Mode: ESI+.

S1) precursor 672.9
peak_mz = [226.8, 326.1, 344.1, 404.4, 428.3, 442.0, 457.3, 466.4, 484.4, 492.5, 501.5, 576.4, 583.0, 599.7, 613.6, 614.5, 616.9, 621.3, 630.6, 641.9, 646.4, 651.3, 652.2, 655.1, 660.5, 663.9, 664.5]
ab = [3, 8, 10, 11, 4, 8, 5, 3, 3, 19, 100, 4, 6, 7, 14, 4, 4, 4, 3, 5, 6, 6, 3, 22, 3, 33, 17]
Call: Likely multiply charged ion. Another ion of the same compound would help confirm this. It comes off at 1982 s. CE 35.

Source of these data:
Listed for the study as a whole: food metagenome, blank sample
Mass spectrometer: LTQ-FT (Thermo Fisher Scientific)
This injection: food: Pork hum; organism: food metagenome
Dataset: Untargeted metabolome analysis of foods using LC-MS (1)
